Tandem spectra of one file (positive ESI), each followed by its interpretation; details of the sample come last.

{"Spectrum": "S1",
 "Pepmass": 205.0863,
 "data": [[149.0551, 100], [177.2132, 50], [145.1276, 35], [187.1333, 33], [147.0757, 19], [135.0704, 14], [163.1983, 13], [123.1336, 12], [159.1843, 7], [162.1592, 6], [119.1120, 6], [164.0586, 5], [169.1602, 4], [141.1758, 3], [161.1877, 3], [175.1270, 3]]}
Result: Tentative composition C12H13O3+. A better scan would help confirm this. Some main peaks are unassigned, so the spectrum may be mixed. Observed at 773 s.

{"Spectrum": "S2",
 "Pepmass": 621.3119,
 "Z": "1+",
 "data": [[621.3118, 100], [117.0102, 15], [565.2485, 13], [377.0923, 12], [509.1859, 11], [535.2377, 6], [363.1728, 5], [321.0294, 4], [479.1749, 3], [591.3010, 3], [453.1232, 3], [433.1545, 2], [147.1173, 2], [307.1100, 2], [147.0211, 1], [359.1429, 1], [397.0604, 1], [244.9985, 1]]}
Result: Tentative composition C33H51O7P2+. A better scan would help confirm this. Observed at 778 s.
Fragment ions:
147.0211 = C5H8O3P+
147.1173 = C11H15+
307.1100 = C16H20O4P+
359.1429 = C20H24O4P+
363.1728 = C20H28O4P+
377.0923 = C15H23O7P2+
397.0604 = C17H19O7P2+
433.1545 = C19H31O7P2+
453.1232 = C21H27O7P2+
479.1749 = C24H33O6P2+
509.1859 = C25H35O7P2+
535.2377 = C28H41O6P2+ (loss of C5H10O)
565.2485 = C29H43O7P2+ (loss of C4H8)
591.3010 = C32H49O6P2+ (loss of CH2O)
621.3118 = C33H51O7P2+ (precursor)
Candidates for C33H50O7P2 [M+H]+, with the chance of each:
0.22 CC(C)(C)c1ccc(OP2OCC3(CO2)COP(=O)(Oc2ccc(C(C)(C)C)cc2C(C)(C)C)OC3)c(C(C)(C)C)c1
0.78 not listed

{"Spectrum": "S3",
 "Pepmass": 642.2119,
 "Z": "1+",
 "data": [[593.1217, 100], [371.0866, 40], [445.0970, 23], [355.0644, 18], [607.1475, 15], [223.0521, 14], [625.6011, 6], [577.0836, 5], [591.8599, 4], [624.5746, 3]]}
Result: Reads as siloxane background ion. A better scan would help confirm this. Observed at 781 s.

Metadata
Species: Homo sapiens
MS platform: LTQ Velos ETD
Material: cerebrospinal fluid
Method: lipidomics LC-MS/MS positive mode
Clinical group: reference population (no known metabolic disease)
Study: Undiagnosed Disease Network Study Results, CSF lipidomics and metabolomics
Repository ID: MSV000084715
